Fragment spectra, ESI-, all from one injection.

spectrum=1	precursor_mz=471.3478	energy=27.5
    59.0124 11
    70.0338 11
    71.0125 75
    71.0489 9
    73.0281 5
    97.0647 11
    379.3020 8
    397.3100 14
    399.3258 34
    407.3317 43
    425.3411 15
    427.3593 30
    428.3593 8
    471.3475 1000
Ion formula C30H47O4-; adduct and structure open.

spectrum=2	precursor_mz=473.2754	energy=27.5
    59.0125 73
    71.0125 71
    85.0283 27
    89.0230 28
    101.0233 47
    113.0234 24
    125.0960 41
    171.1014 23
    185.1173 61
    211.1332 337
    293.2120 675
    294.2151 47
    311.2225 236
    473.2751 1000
Best ion formula, uncertain: C24H41O9-. This spectrum alone may not be enough to confirm it.

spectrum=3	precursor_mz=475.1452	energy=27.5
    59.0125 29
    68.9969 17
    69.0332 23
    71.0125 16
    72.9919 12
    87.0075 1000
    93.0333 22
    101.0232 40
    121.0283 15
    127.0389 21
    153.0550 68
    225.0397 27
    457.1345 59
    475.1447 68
Ion C20H27O13-, likely [M-H]- of C20H28O13; structure open.

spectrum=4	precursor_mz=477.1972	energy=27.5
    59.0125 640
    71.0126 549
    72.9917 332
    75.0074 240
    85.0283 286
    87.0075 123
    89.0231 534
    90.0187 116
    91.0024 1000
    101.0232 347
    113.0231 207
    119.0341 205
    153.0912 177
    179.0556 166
Ion C21H33O12-, likely [M-H]- of C21H34O12; structure open.

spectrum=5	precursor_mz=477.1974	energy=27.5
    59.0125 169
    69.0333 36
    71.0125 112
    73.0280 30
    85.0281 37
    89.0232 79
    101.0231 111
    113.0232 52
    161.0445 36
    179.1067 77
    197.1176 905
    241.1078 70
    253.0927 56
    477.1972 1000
Best ion formula, uncertain: C21H33O12-. This spectrum alone may not be enough to confirm it.

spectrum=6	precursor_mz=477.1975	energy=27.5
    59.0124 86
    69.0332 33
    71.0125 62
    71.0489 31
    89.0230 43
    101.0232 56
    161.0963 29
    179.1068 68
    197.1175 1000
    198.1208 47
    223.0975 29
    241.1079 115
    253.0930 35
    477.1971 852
Best ion formula, uncertain: C21H33O12-. This spectrum alone may not be enough to confirm it.

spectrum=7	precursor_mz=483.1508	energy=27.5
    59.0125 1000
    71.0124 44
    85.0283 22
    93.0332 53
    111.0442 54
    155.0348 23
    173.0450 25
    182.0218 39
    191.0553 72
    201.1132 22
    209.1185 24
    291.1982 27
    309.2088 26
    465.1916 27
Ion formula C22H27O12-; adduct and structure open.

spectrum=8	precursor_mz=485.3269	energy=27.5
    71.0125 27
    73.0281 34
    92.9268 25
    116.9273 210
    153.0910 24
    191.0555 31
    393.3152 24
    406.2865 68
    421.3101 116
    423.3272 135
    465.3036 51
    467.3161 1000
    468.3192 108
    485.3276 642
Ion formula C30H45O5-; adduct and structure open.

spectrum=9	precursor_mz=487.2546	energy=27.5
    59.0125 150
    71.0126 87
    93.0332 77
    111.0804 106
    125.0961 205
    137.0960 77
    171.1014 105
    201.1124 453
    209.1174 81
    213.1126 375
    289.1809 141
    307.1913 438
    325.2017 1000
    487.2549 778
Ion C24H39O10-, likely [M-H]- of C24H40O10; structure open.

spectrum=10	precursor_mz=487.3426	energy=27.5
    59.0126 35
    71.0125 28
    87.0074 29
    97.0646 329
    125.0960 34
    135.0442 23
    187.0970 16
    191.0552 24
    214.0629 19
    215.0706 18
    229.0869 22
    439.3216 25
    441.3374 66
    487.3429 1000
Ion formula C30H47O5-; adduct and structure open.

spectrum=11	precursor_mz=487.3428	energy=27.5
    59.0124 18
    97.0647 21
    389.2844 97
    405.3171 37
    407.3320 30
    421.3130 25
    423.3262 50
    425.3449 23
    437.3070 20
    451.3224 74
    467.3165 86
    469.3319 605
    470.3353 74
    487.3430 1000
Ion formula C30H47O5-; adduct and structure open.

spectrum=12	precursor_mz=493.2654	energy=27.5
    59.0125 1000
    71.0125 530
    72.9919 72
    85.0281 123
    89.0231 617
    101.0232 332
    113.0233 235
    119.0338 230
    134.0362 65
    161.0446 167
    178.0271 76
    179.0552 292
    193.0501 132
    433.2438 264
Best ion formula, uncertain: C23H41O11-. This spectrum alone may not be enough to confirm it.

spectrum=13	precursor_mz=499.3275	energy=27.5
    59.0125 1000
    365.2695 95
Best ion formula, uncertain: C27H47O8-.

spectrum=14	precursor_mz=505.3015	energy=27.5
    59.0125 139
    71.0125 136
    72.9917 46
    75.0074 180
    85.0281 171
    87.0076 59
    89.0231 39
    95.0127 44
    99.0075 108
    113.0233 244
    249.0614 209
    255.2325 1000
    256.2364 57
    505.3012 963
Best ion formula, uncertain: C25H45O10-. This spectrum alone may not be enough to confirm it.

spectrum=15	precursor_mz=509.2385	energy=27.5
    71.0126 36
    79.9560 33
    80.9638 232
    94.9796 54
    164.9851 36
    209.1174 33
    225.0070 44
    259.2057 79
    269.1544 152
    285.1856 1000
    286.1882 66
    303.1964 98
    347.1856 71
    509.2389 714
Ion C26H37O10-, likely [M-H]- of C26H38O10; structure open.

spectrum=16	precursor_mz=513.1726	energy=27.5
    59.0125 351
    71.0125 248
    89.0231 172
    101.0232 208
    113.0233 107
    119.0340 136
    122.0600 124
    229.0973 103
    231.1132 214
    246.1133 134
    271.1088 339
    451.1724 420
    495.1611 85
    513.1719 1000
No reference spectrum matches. No confident formula.

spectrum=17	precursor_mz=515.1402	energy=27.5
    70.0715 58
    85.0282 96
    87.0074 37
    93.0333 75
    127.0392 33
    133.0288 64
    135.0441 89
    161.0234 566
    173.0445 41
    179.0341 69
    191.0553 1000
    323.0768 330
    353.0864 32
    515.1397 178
Best ion formula, uncertain: C22H27O14-. This spectrum alone may not be enough to confirm it.

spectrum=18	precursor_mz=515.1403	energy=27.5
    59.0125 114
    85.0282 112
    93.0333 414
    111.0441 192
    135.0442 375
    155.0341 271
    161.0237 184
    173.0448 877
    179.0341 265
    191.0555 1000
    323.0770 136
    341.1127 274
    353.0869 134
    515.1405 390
Best ion formula, uncertain: C22H27O14-. This spectrum alone may not be enough to confirm it.

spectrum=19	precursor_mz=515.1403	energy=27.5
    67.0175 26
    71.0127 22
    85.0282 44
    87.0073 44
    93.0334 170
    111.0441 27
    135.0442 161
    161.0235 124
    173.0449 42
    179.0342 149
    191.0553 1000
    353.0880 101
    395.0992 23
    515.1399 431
Best ion formula, uncertain: C22H27O14-. This spectrum alone may not be enough to confirm it.

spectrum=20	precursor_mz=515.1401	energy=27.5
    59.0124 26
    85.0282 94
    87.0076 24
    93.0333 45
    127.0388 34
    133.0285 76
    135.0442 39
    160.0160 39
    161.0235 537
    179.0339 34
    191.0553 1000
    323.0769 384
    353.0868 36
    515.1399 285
Best ion formula, uncertain: C22H27O14-. This spectrum alone may not be enough to confirm it.

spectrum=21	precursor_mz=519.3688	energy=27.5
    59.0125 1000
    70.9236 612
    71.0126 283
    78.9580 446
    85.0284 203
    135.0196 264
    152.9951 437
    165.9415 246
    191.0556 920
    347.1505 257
Best ion formula, uncertain: C31H51O6-.

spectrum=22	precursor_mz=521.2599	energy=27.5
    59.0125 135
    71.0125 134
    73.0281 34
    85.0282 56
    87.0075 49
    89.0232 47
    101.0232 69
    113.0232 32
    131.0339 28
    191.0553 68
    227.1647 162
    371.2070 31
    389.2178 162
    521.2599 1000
Best ion formula, uncertain: C24H41O12-. This spectrum alone may not be enough to confirm it.

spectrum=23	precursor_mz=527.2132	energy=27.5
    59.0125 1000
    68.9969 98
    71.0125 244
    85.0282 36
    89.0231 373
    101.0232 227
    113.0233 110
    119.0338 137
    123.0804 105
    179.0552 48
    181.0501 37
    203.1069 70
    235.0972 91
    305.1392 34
Ion formula C25H35O12-; adduct and structure open.

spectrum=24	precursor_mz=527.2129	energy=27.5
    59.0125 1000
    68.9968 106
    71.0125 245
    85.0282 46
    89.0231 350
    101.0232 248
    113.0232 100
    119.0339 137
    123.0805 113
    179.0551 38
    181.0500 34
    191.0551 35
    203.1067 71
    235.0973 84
Ion formula C25H35O12-; adduct and structure open.

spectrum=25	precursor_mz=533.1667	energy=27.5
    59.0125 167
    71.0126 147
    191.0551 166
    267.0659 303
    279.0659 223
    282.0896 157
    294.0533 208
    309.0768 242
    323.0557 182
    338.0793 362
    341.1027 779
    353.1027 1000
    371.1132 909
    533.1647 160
Ion C26H29O12-, likely [M-H]- of C26H30O12; structure open.

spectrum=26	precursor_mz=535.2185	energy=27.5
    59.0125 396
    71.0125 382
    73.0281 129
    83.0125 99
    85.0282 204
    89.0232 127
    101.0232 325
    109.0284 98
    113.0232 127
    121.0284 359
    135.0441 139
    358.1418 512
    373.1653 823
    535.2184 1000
Ion C27H35O11-, likely [M-H]- of C27H36O11; structure open.

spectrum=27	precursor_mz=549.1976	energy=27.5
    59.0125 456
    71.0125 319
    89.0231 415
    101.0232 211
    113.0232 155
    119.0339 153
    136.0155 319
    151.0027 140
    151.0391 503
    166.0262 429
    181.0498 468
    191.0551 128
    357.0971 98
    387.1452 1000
Best ion formula, uncertain: C27H33O12-. This spectrum alone may not be enough to confirm it.

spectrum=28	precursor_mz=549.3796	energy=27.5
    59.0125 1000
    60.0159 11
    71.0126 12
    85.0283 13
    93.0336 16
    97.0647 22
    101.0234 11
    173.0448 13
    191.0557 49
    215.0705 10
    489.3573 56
Ion formula C32H53O7-; adduct and structure open.

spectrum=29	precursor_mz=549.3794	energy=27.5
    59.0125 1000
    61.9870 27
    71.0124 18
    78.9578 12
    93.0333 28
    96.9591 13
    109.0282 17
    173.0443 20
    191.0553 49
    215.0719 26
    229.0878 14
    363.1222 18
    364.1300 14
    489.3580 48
Ion formula C32H53O7-; adduct and structure open.

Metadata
Organism listed for the study: Hydrangea macrophylla
Mass spectrometer: Q Exactive
Dataset: Reference metabolome of Hydrangea macrophylla, several tissues, redundant spectra removed
